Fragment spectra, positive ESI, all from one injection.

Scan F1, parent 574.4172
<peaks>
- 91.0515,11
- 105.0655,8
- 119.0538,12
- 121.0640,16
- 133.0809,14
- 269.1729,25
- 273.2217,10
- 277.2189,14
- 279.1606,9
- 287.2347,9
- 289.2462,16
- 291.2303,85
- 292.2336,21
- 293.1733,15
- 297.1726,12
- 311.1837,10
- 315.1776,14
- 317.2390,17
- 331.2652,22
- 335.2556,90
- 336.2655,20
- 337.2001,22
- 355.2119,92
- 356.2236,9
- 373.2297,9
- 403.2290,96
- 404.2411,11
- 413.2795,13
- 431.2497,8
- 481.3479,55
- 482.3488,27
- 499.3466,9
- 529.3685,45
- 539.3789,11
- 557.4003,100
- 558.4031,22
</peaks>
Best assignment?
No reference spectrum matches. No confident formula. Small ions: 105.0655 C3H9N2O2+. tR 1666 s.

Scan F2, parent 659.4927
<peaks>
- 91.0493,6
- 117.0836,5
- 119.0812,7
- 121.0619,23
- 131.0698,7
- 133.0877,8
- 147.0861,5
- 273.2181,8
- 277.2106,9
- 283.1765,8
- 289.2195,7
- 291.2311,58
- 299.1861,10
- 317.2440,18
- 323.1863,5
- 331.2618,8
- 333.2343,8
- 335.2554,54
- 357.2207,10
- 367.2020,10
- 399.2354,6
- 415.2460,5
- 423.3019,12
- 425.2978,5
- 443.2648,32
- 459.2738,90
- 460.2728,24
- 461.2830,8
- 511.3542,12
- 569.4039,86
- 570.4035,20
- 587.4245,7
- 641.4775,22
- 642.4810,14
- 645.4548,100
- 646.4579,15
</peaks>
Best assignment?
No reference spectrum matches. No confident formula. Mass differences fit H2O to 641.4775. Small ions: 131.0698 C6H11O3+, 119.0812 C4H11N2O2+. tR 1674 s.

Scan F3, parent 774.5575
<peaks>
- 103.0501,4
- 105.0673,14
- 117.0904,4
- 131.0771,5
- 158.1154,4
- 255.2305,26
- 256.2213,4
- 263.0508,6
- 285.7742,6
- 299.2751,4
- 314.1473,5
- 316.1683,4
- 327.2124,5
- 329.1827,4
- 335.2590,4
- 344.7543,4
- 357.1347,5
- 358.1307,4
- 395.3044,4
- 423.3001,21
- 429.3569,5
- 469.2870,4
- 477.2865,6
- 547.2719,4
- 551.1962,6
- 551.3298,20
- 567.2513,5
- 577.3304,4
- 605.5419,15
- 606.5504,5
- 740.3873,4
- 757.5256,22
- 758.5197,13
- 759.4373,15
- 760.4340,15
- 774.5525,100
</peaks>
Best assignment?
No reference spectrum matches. No confident formula. Mass differences fit NH3 to 757.5256. Small ions: 117.0904 C6H13O2+. tR 1682 s.

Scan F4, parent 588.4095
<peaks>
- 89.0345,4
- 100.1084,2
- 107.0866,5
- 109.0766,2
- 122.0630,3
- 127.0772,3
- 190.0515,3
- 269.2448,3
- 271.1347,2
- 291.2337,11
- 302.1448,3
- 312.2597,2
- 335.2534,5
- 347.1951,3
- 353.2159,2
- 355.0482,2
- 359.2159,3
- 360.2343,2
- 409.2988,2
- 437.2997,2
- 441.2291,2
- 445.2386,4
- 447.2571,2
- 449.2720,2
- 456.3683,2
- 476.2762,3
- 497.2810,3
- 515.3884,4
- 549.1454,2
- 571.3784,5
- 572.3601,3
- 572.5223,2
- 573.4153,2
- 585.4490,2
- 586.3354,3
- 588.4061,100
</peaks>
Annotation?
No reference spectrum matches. No confident formula. Mass differences fit NH3 to 571.3784. tR 1689 s.

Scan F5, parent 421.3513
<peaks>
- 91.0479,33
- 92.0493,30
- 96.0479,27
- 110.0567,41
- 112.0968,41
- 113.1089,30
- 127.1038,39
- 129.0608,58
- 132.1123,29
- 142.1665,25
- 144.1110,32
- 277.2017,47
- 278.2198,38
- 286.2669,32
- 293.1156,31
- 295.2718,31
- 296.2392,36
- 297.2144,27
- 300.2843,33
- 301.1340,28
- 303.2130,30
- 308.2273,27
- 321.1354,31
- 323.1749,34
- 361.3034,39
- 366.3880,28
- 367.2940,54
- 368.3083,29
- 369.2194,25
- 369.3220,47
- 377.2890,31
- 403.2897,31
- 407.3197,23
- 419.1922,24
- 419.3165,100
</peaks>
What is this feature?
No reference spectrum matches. No confident formula. Small ions: 132.1123 C5H14N3O+, 92.0493 C6H6N+. tR 1700 s.

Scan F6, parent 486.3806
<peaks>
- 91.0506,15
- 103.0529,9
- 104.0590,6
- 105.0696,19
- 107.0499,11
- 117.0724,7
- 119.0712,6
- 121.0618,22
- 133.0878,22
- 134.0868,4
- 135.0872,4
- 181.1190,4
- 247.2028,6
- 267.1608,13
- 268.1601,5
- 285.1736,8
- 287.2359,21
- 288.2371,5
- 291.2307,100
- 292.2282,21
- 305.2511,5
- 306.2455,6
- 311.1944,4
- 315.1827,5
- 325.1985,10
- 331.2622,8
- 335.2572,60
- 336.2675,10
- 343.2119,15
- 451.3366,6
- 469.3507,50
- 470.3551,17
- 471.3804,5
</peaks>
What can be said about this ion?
Tentative composition C27H52NO6+. Some main peaks are unassigned, so the spectrum may be mixed. tR 1702 s.

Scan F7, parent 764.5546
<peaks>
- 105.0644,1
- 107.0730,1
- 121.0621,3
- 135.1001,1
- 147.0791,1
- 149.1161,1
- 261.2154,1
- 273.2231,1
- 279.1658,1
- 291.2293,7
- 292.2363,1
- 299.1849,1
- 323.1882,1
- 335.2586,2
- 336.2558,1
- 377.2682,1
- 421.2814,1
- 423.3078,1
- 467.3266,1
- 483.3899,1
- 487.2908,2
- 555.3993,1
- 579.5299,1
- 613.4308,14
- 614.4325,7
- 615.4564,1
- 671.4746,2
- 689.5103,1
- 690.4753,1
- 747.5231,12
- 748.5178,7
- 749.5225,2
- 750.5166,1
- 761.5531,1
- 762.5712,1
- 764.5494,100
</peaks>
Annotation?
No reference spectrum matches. No confident formula. Mass differences fit NH3 to 747.5231. Small ions: 149.1161 C7H17O3+. tR 1705 s.

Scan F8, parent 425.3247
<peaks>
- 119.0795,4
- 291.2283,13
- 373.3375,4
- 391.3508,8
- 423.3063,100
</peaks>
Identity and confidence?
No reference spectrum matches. Ranked ion formulas (unconfirmed): C25H45O5+ 0.10. tR 1718 s.

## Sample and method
Organism: Microbacteriaceae
Instrument: micrOTOF-Q II
Sample metadata: insecticidal activity class: C; extract: ethyl acetate; setting: marine, Antarctica; material: bacterial culture extract; medium: A1 liquid medium; method: C18 reverse phase, ESI positive, micrOTOF-Q II
Title: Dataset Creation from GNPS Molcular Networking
Keywords: Marine, Bacteria
MassIVE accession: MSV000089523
